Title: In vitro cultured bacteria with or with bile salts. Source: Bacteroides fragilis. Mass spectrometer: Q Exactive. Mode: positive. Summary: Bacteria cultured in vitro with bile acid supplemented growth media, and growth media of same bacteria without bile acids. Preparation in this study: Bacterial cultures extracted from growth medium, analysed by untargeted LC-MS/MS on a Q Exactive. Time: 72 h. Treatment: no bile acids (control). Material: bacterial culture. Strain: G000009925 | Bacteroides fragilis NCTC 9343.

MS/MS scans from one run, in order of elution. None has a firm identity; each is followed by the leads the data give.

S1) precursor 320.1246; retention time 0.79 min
strong (>30%): 303.0974 [C15H15N2O5+ loss of NH3] 159.0917 [C10H11N2+] 144.0810 [C10H10N+]
medium (5-30%): 304.1010 170.0601 [C11H8NO+] 160.0950 132.0811 [C9H10N+] 130.0654 [C9H8N+] 129.1024 [C6H13N2O+] 120.0810 [C8H10N+] 116.0708 [C5H10NO2+] 110.0714 [C5H8N3+] 88.0393 [C3H6NO2+] 86.0965 [C5H12N+] 84.0809 [C5H10N+] 84.0445 [C4H6NO+] 72.0810 [C4H10N+] 70.0654 [C4H8N+]
Result: [M+H]+ of C15H17N3O5; probably Tryptophyl-Aspartate, NC(Cc1c[nH]c2ccccc12)C(=O)NC(CC(=O)O)C(=O)O or a near isomer. Likely class: Carboxylic acids and derivatives. Estimated probability 0.72.
Candidates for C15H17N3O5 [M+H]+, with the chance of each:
- Tryptophyl-Aspartate, NC(Cc1c[nH]c2ccccc12)C(=O)NC(CC(=O)O)C(=O)O 0.72
- something else 0.28

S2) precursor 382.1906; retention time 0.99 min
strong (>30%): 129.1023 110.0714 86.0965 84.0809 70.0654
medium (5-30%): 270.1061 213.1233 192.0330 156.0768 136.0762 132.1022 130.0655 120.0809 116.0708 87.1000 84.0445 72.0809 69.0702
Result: Likely formula C15H28N2O9 ([M+H]+, ion C15H29N2O9+). The selected precursor is its M+1 isotope peak. Estimated probability 0.72.

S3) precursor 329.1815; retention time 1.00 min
strong (>30%): 186.1239 [C8H16N3O2+] 116.0707 [C5H10NO2+] 86.0965 [C5H12N+] 72.0810 [C4H10N+] 70.0654 [C4H8N+]
medium (5-30%): 217.1181 [C9H17N2O4+] 215.1390 [C10H19N2O3+] 214.1187 [C9H16N3O3+] 199.1082 [C9H15N2O3+] 187.1444 [C9H19N2O2+] 171.1126 [C8H15N2O2+] 169.0973 [C8H13N2O2+] 142.1228 [C8H16NO+] 141.1025 [C7H13N2O+] 129.1024 [C6H13N2O+] 127.0868 [C6H11N2O+] 84.0808 [C5H10N+]
weak (<5%): 187.1275
Result: Tentatively Asn-Val-Pro, CC(C)C(NC(=O)C(N)CC(N)=O)C(=O)N1CCCC1C(=O)O or a related isomer (C14H24N4O5, [M+H]+). Likely class: Carboxylic acids and derivatives. Estimated probability 0.67.
Candidates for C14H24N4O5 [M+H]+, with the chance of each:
- Asn-Val-Pro, CC(C)C(NC(=O)C(N)CC(N)=O)C(=O)N1CCCC1C(=O)O 0.67
- something else 0.33

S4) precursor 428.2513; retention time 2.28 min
strong (>30%): 285.1920 [C13H25N4O3+] 214.1187 [C9H16N3O3+] 157.0972 [C7H13N2O2+] 129.1024 [C6H13N2O+] 86.0965 [C5H12N+] 72.0810 [C4H10N+]
medium (5-30%): 313.1869 [C14H25N4O4+] 183.1494 [C10H19N2O+] 130.1059 116.0707 [C5H10NO2+] 110.0714 [C5H8N3+] 84.0808 [C5H10N+] 70.0654 [C4H8N+]
weak (<5%): 286.1957 267.1815 215.1223 211.1443 120.0808
Result: Tentatively CC(C)C(NC(=O)CN)C(=O)NCC(=O)NC(C(=O)N1CCCC1C(=O)O)C(C)C or a related isomer (C19H33N5O6, [M+H]+). Estimated probability 0.58.
Candidates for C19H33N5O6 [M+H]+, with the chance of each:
- CC(C)C(NC(=O)CN)C(=O)NCC(=O)NC(C(=O)N1CCCC1C(=O)O)C(C)C 0.58
- something else 0.42

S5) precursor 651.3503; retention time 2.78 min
strong (>30%): 86.0965 [C5H12N+] 86.0601 [C4H8NO+] 70.0654 [C4H8N+]
medium (5-30%): 302.1701 251.1021 [C12H15N2O4+] 171.0762 [C7H11N2O3+] 155.0819 [C7H11N2O2+] 143.0818 [C6H11N2O2+] 136.0761 [C8H10NO+] 129.1026 [C6H13N2O+] 127.0869 [C6H11N2O+] 124.0872 [C6H10N3+] 120.0810 [C8H10N+] 116.0707 [C5H10NO2+] 110.0715 [C5H8N3+] 84.0809 [C5H10N+] 84.0445 [C4H6NO+] 72.0811 [C4H10N+]
Result: Ion formula probably C34H47N6O7+. The call may need more than this one scan. Estimated probability 0.60.

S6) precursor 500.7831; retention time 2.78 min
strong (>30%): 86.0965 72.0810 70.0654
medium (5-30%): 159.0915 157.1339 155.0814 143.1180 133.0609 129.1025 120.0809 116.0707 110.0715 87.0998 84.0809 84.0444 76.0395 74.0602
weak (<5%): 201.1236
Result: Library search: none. No confident formula. Small ions: 159.0915 C10H11N2+, 157.1339 C8H17N2O+, 143.1180 C7H15N2O+, 129.1025 C6H13N2O+, 120.0809 C8H10N+, 116.0707 C5H10NO2+, 110.0715 C5H8N3+, 86.0965 C5H12N+, 84.0809 C5H10N+, 84.0444 C4H6NO+, 76.0395 C2H6NO2+, 74.0602 C3H8NO+, 72.0810 C4H10N+, 70.0654 C4H8N+.

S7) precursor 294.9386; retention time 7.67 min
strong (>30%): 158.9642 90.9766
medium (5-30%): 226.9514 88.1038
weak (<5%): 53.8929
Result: Likely inorganic or metal-containing ion. Estimated probability 0.80.
